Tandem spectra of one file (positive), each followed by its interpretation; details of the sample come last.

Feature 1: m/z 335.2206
(335.2204, 999) C20H31O4+ (precursor),(317.2119, 141) C20H29O3+,(317.1739, 110),(299.2007, 152) C20H27O2+,(289.2152, 105),(275.2010, 66) C18H27O2+,(271.2055, 72) C19H27O+,(173.1326, 67) C13H17+,(159.1171, 68) C12H15+,(149.0961, 71) C10H13O+,(147.1171, 59) C11H15+,(135.1168, 62) C10H15+,(133.1016, 74) C10H13+,(121.1010, 100) C9H13+,(119.0856, 88) C9H11+,(109.1015, 100) C8H13+,(109.0650, 60) C7H9O+,(107.0860, 92) C8H11+,(105.0702, 64) C8H9+,(95.0860, 60) C7H11+,(95.0495, 66) C6H7O+,(81.0703, 89) C6H9+
C20H31O4+; most likely C20H30O4 as [M+H]+. No structure assigned. (p = 0.74). Elutes at 9.5 min.

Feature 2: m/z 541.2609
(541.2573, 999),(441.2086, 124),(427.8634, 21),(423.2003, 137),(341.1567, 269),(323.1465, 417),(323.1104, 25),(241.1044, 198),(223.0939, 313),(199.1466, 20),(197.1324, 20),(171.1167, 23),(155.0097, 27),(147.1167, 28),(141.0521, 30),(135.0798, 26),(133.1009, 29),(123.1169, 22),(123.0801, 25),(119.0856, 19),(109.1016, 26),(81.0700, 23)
By mass alone: 171.1167 C13H15+, 147.1167 C11H15+, 123.1169 C9H15+, 109.1016 C8H13+, 81.0700 C6H9+. Elutes at 9.6 min.

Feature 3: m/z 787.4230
(787.4302, 274) C41H64NaO13+ (precursor),(435.3461, 48) C25H48NaO4+,(331.0631, 793),(323.9350, 36),(217.0325, 40) C6H10NaO7+,(199.0220, 75) C6H8NaO6+,(184.0744, 43),(173.0420, 999) C5H10NaO5+,(95.0863, 38),(82.9965, 31)
[M+Na]+ of C41H64O13; probably Momordin Ic, CC1(C)CCC2(C(=O)O)CCC3(C)C(=CCC4C5(C)CCC(OC6OC(C(=O)O)C(O)C(OC7OCC(O)C(O)C7O)C6O)C(C)(C)C5CCC43C)C2C1 or a near isomer. Class: Prenol lipids. (p = 0.90). Elutes at 9.6 min.
Candidates for C41H64O13 [M+Na]+, with the chance of each: 49% Momordin Ic, CC1(C)CCC2(C(=O)O)CCC3(C)C(=CCC4C5(C)CCC(OC6OC(C(=O)O)C(O)C(OC7OCC(O)C(O)C7O)C6O)C(C)(C)C5CCC43C)C2C1; 26% Narcissiflorine, CC1(C)CCC2(C(=O)O)CCC3(C)C(=CCC4C5(C)CCC(OC6OC(C(=O)O)C(OC7OC(CO)C(O)C7O)C(O)C6O)C(C)(C)C5CCC43C)C2C1; 25% none of these

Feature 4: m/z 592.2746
(539.2272, 967) C30H35O9+,(521.2159, 48),(493.2214, 74),(475.2116, 85) C29H31O6+,(279.1229, 95) C15H19O5+,(261.1118, 82) C15H17O4+,(243.1014, 149) C15H15O3+,(233.1177, 43) C14H17O3+,(215.1065, 405) C14H15O2+,(213.0899, 57),(199.1114, 111) C14H15O+,(189.1274, 61) C13H17O+,(187.1117, 124) C13H15O+,(185.0965, 47) C13H13O+,(171.1166, 92) C13H15+,(163.0753, 123) C10H11O2+,(159.1167, 100) C12H15+,(157.1012, 60) C12H13+,(135.0804, 999),(107.0858, 112) C8H11+,(93.0703, 48) C7H9+,(79.0548, 41) C6H7+
C30H42NO11+; most likely C30H38O11 as [M+NH4]+. No structure assigned. (p = 0.77). Elutes at 9.6 min.

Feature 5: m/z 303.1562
(303.1568, 999) C16H24NaO4+ (precursor),(285.2210, 391),(285.1849, 199),(267.2108, 161),(257.1903, 189),(229.1221, 170) C15H17O2+,(203.1427, 154) C14H19O+,(173.1324, 160) C13H17+,(161.1327, 159) C12H17+,(159.1165, 181) C12H15+,(147.1167, 226) C11H15+,(145.1013, 166) C11H13+,(135.1167, 203) C10H15+,(133.1012, 370) C10H13+,(121.1014, 275) C9H13+,(119.0856, 206) C9H11+,(111.0805, 188) C7H11O+,(109.1015, 243) C8H13+,(107.0857, 240) C8H11+,(95.0859, 315) C7H11+,(93.0704, 200) C7H9+,(81.0705, 329) C6H9+
C16H24NaO4+; most likely C16H24O4 as [M+Na]+. No structure assigned. This ion alone may not settle the call. (p = 0.87). Elutes at 9.6 min.

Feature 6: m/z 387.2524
(387.2543, 999) C24H35O4+ (precursor),(369.2427, 425) C24H33O3+,(343.2616, 219),(341.2471, 546) C23H33O2+,(323.2364, 529),(205.1585, 226) C14H21O+,(203.1429, 819) C14H19O+,(189.1274, 147) C13H17O+,(187.1480, 548) C14H19+,(151.1116, 384) C10H15O+,(149.0960, 168) C10H13O+,(145.1009, 169) C11H13+,(137.0961, 386) C9H13O+,(135.0805, 384),(123.0806, 250) C8H11O+,(119.0857, 189) C9H11+,(111.0806, 202) C7H11O+,(109.1014, 252) C8H13+,(107.0859, 236) C8H11+,(99.0807, 159) C6H11O+,(97.0653, 265) C6H9O+,(95.0860, 439) C7H11+
C24H35O4+; most likely C24H34O4 as [M+H]+. No structure assigned. (p = 0.80). Elutes at 9.6 min.

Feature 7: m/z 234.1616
(234.1627, 999) C12H25ClNO+ (precursor),(198.1852, 210) C12H24NO+,(181.1586, 205),(173.0961, 191),(163.1480, 364),(161.0962, 50),(145.1017, 51),(135.0804, 163),(128.1075, 84) C7H14NO+,(125.0965, 77) C8H13O+,(123.1175, 70) C9H15+,(121.1013, 119) C9H13+,(114.0918, 139) C6H12NO+,(111.0810, 108) C7H11O+,(107.0859, 140) C8H11+,(100.0764, 103) C5H10NO+,(97.1016, 271) C7H13+,(97.0654, 102) C6H9O+,(95.0859, 147) C7H11+,(93.0704, 82) C7H9+,(83.0861, 324) C6H11+,(81.0704, 161) C6H9+
Best ion formula, uncertain: C12H25ClNO+. (p = 0.79). Elutes at 9.7 min.

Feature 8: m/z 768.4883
(439.3566, 999),(393.3515, 235) C29H45+,(247.1691, 338) C16H23O2+,(241.0702, 244) C11H13O6+,(217.1948, 162) C16H25+,(205.1949, 569) C15H25+,(203.1793, 667) C15H23+,(201.1635, 366) C15H21+,(191.1792, 801) C14H23+,(189.1637, 304) C14H21+,(163.0600, 360) C6H11O5+,(149.1323, 241) C11H17+,(145.0494, 322) C6H9O4+,(135.1165, 207) C10H15+,(127.0390, 284) C6H7O3+,(121.1013, 205) C9H13+,(115.0391, 372) C5H7O3+,(109.1014, 268) C8H13+,(97.0288, 717) C5H5O2+,(95.0859, 323) C7H11+,(91.0394, 277) C3H7O3+,(85.0289, 465) C4H5O2+
C41H70NO12+; most likely C41H66O12 as [M+NH4]+. No structure assigned. Class: Prenol lipids. (p = 1.00). Elutes at 9.7 min.
Candidates for C41H66O12 [M+NH4]+, with the chance of each: 7% Saponin PE, CC1(C)CCC2(C(=O)O)CCC3(C)C(=CCC4C5(C)CCC(OC6OCC(O)C(O)C6OC6OC(CO)C(O)C(O)C6O)C(C)(C)C5CCC43C)C2C1; 4% CC1(C)CCC2(C(=O)O)CCC3(C)C(=CCC4C5(C)CCC(OC6OC(CO)C(O)C(O)C6OC6OCC(O)C(O)C6O)C(C)(C)C5CCC43C)C2C1; 89% none of these

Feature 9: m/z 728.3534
(728.3629, 57) C41H50N3O9+ (precursor),(617.2830, 147),(577.2552, 128) C32H37N2O8+,(483.2121, 167) C26H31N2O7+,(384.1807, 134) C22H26NO5+,(290.1393, 72) C16H20NO4+,(250.1074, 48) C13H16NO4+,(246.1125, 49) C14H16NO3+,(234.1361, 42),(234.1123, 690) C13H16NO3+,(178.0947, 48),(173.0961, 278) C12H13O+,(161.0965, 49) C11H13O+,(156.0654, 53) C7H10NO3+,(147.0798, 70) C10H11O+,(135.0804, 999),(107.0493, 106) C7H7O+,(84.9686, 34)
C41H50N3O9+; most likely C41H46N2O9 as [M+NH4]+. No structure assigned. Class: Benzene and substituted derivatives. (p = 0.90). Elutes at 9.7 min.

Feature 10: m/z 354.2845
(337.0430, 121),(326.8571, 33),(319.2274, 59),(308.1727, 35),(262.2246, 55),(182.9440, 170),(163.1330, 41) C8H19O3+,(159.1173, 34),(149.0957, 37),(147.1182, 34),(145.1009, 32),(137.0963, 77) C9H13O+,(121.1014, 33),(119.0859, 55) C9H11+,(109.1016, 108) C8H13+,(107.0860, 39),(103.0756, 999) C5H11O2+,(95.0860, 82) C7H11+,(87.0446, 112) C4H7O2+,(83.0861, 39),(82.0739, 43),(81.0704, 42) C6H9+
Best ion formula, uncertain: C17H40NO6+. The call may need more than this one scan. (p = 0.60). Elutes at 9.7 min.
Candidates for C17H36O6 [M+NH4]+, with the chance of each: 9% CCOCC(C)OCC(C)OCC(C)OCC(C)OCC(C)O; 3% CCOC(C)COC(C)COC(C)COC(C)COC(C)CO; 88% none of these

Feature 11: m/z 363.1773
(363.1773, 999) C18H28NaO6+ (precursor),(345.2415, 16),(345.2062, 13),(313.1812, 17),(307.1152, 41) C14H20NaO6+,(243.1740, 14),(167.0314, 614) C6H8NaO4+,(163.0743, 15),(161.0957, 14),(147.1165, 18),(145.1013, 13),(135.0806, 24),(133.1008, 18),(123.1166, 14),(121.1012, 13),(119.0854, 15),(107.0857, 23),(105.0702, 14),(95.0856, 26) C7H11+,(90.9770, 27),(83.0495, 22),(81.0704, 20)
C18H28NaO6+; most likely C18H28O6 as [M+Na]+. No structure assigned. (p = 0.77). Elutes at 9.8 min.

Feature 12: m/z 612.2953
(521.2398, 15),(384.1804, 144) C22H26NO5+,(374.3235, 12),(344.1489, 19),(338.7938, 12),(290.1384, 15),(250.1073, 26),(246.1131, 13),(163.1121, 12),(156.0658, 36),(135.0804, 999),(130.0503, 14),(107.0860, 11),(107.0494, 118) C7H7O+,(99.0445, 20),(95.0493, 12),(83.0496, 20),(81.0703, 11)
C37H42NO7+; most likely C37H41NO7 as [M+H]+. No structure assigned. (p = 0.84). Elutes at 9.8 min.

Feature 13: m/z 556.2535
(539.2275, 890) C30H35O9+,(493.2186, 86),(409.1496, 119) C20H25O9+,(309.1342, 128) C16H21O6+,(267.1207, 67),(261.0955, 114),(243.1005, 145),(233.1177, 78) C14H17O3+,(219.1743, 80) C15H23O+,(215.1066, 380) C14H15O2+,(199.1119, 86) C14H15O+,(187.1118, 163) C13H15O+,(171.1379, 450) C10H19O2+,(171.1173, 113) C13H15+,(163.0753, 121) C10H11O2+,(161.0805, 128) C7H13O4+,(159.1169, 84) C12H15+,(135.0804, 999),(107.0859, 113) C8H11+,(93.0704, 107) C7H9+,(87.0445, 129) C4H7O2+,(83.0496, 143) C5H7O+
Best ion formula, uncertain: C30H38NO9+. This ion alone may not settle the call. (p = 0.55). Elutes at 9.8 min.

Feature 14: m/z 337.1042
(337.1047, 999) C18H18NaO5+ (precursor),(319.2254, 341),(319.1324, 102),(301.2159, 144),(291.1725, 112),(189.1636, 153),(171.1171, 94) C13H15+,(165.1270, 102),(159.1167, 102) C12H15+,(147.1168, 130) C11H15+,(135.0802, 115),(133.1012, 154) C10H13+,(121.1010, 161) C9H13+,(119.0856, 168) C9H11+,(111.1171, 97),(107.0856, 172) C8H11+,(105.0700, 110) C8H9+,(97.1015, 103) C7H13+,(95.0858, 174) C7H11+,(93.0701, 135) C7H9+,(83.0496, 94) C5H7O+,(81.0703, 190) C6H9+
Best ion formula, uncertain: C18H18NaO5+. (p = 0.61). Elutes at 9.8 min.

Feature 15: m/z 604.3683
(569.3386, 90),(551.3236, 39),(493.2564, 64),(419.2212, 47),(415.2319, 79),(399.2368, 191),(397.2227, 110) C21H33O7+,(245.1381, 34),(227.1275, 352) C12H19O4+,(209.1175, 194) C12H17O3+,(189.1125, 115) C9H17O4+,(171.1016, 39),(153.0905, 24),(135.0804, 999),(125.0963, 127) C8H13O+,(119.0862, 31),(109.1013, 69) C8H13+,(107.0859, 48) C8H11+,(107.0494, 89) C7H7O+,(97.1017, 116) C7H13+,(83.0860, 25),(81.0703, 26)
Best ion formula, uncertain: C30H54NO11+. Elutes at 9.8 min.

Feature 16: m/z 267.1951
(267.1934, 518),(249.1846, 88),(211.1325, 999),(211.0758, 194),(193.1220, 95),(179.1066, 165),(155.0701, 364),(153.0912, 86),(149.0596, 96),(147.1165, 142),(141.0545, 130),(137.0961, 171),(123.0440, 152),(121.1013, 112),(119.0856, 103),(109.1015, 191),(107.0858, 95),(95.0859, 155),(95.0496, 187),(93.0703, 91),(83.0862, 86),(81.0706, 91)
Mass differences fit C4H8 to 211.1325. By mass alone: 155.0701 C8H11O3+, 141.0545 C7H9O3+, 137.0961 C9H13O+, 123.0440 C7H7O2+, 121.1013 C9H13+, 119.0856 C9H11+, 109.1015 C8H13+, 107.0858 C8H11+, 95.0859 C7H11+, 95.0496 C6H7O+, 93.0703 C7H9+, 83.0862 C6H11+. Elutes at 9.8 min.

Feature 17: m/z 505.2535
(505.2535, 999) C22H43NaO9P+ (precursor),(487.2513, 65),(413.2061, 77) C19H35NaO6P+,(351.2459, 39),(311.2579, 303) C19H35O3+,(195.0027, 631) C3H9NaO6P+,(176.9922, 290) C3H7NaO5P+,(161.1325, 43) C12H17+,(159.1167, 61) C12H15+,(157.1003, 44),(149.1322, 37) C11H17+,(147.1168, 65) C11H15+,(145.1008, 39) C11H13+,(135.1168, 47) C10H15+,(121.1012, 88) C9H13+,(109.1015, 67) C8H13+,(107.0858, 83) C8H11+,(97.1014, 69) C7H13+,(95.0857, 85) C7H11+,(93.0700, 40) C7H9+,(83.0856, 41) C6H11+,(81.0703, 61) C6H9+
C22H43NaO9P+; most likely C22H43O9P as [M+Na]+. No structure assigned. Class: Glycerophospholipids. (p = 0.97). Elutes at 9.8 min.

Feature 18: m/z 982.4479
(745.4563, 24),(501.2071, 25),(431.1885, 47),(345.1545, 101) C16H25O8+,(327.1456, 25),(277.1283, 22),(259.1175, 115) C12H19O6+,(241.1275, 22),(241.1076, 120) C12H17O5+,(173.0813, 83) C8H13O4+,(155.0701, 999) C8H11O3+,(88.1221, 20),(87.0445, 113) C4H7O2+
C44H72NO23+; most likely C44H68O23 as [M+NH4]+. No structure assigned. (p = 0.87). Elutes at 9.8 min.
Candidates for C44H68O23 [M+NH4]+, with the chance of each: 20% CC(O)CC(=O)OC(C)CC(=O)OC(C)CC(=O)OC(C)CC(=O)OC(C)CC(=O)OC(C)CC(=O)OC(C)CC(=O)OC(C)CC(=O)OC(C)CC(=O)OC(C)CC(=O)OC(C)CC(=O)O (in silico); 80% none of these

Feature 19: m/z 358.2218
(323.1851, 127) C18H27O5+,(309.1693, 718) C17H25O5+,(291.1586, 57),(263.1638, 40),(253.1075, 38),(249.1484, 38),(245.1538, 44) C16H21O2+,(239.1276, 105) C13H19O4+,(235.0962, 78),(225.1116, 110) C12H17O4+,(223.0956, 94),(215.1276, 91) C11H19O4+,(207.1015, 999),(179.1066, 305) C11H15O2+,(165.0908, 118) C10H13O2+,(153.0912, 41) C9H13O2+,(151.0388, 37),(137.0960, 88) C9H13O+,(127.0754, 202) C7H11O2+,(119.0857, 71) C9H11+,(115.0394, 56) C5H7O3+,(99.0444, 39)
C18H32NO6+; most likely C18H28O6 as [M+NH4]+. No structure assigned. (p = 0.93). Elutes at 9.9 min.

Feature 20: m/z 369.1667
(369.1665, 999) C20H26NaO5+ (precursor),(351.2331, 55),(351.1950, 65),(323.2359, 44),(323.2006, 38),(269.1145, 602) C15H18NaO3+,(229.1219, 208) C15H17O2+,(213.1271, 31) C15H17O+,(203.1064, 33) C13H15O2+,(201.1281, 38) C14H17O+,(173.0959, 49) C12H13O+,(159.0801, 53) C11H11O+,(137.0596, 36) C8H9O2+,(135.1172, 32) C10H15+,(135.0807, 45),(123.1170, 43) C9H15+,(121.1012, 40) C9H13+,(119.0860, 46) C9H11+,(107.0858, 58) C8H11+,(95.0859, 68) C7H11+,(85.0652, 58) C5H9O+,(81.0703, 42) C6H9+
C20H26NaO5+; most likely C20H26O5 as [M+Na]+. No structure assigned. (p = 0.71). Elutes at 9.9 min.
Candidates for C20H26O5 [M+Na]+, with the chance of each: 14% CC=C(C)C(=O)OC1C2=C(C)C(=O)OC2(O)CC2=CCCC(C)C21C; 6% Deltoidin A, C=C1C(=O)OC2C1C(OC(=O)C(C)=CC)CC(C)=CCCC1(C)OC21; 80% none of these

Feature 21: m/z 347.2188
(347.2194, 999) C19H32NaO4+ (precursor),(329.2480, 16),(329.2094, 15) C19H30NaO3+,(329.1736, 15),(319.2238, 17),(291.1211, 32),(247.1336, 19),(229.1222, 117),(211.1114, 17),(201.1274, 28),(187.1118, 46) C13H15O+,(171.1169, 15) C13H15+,(145.1013, 15) C11H13+,(137.0596, 21) C8H9O2+,(123.0443, 18) C7H7O2+,(121.1013, 15) C9H13+,(119.0857, 20) C9H11+,(109.1015, 17) C8H13+,(107.0858, 18) C8H11+,(95.0859, 17) C7H11+,(85.0652, 20) C5H9O+,(83.0497, 242) C5H7O+
C19H32NaO4+; most likely C19H32O4 as [M+Na]+. No structure assigned. This scan alone may not settle the call. (p = 0.75). Elutes at 10.0 min.

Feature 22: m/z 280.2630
(280.2623, 643) C18H34NO+ (precursor),(263.2369, 578) C18H31O+,(245.2256, 724),(175.1479, 201),(165.1634, 231) C12H21+,(163.1480, 252) C12H19+,(161.1329, 305),(161.0951, 199),(149.1326, 209) C11H17+,(147.1169, 273) C11H15+,(133.1013, 376) C10H13+,(123.1171, 357) C9H15+,(121.1014, 394) C9H13+,(119.0856, 318) C9H11+,(109.1014, 599) C8H13+,(107.0859, 265) C8H11+,(97.1014, 371) C7H13+,(95.0859, 932) C7H11+,(93.0703, 228) C7H9+,(91.0545, 217) C7H7+,(83.0860, 527) C6H11+,(81.0704, 999) C6H9+
Probably FA 18:2 amide, C18H33NO, as [M+H]+. (p = 0.77). Elutes at 10.0 min.

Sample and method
Source given for the study: environmental samples
Mass spectrometer: Q Exactive
Preparation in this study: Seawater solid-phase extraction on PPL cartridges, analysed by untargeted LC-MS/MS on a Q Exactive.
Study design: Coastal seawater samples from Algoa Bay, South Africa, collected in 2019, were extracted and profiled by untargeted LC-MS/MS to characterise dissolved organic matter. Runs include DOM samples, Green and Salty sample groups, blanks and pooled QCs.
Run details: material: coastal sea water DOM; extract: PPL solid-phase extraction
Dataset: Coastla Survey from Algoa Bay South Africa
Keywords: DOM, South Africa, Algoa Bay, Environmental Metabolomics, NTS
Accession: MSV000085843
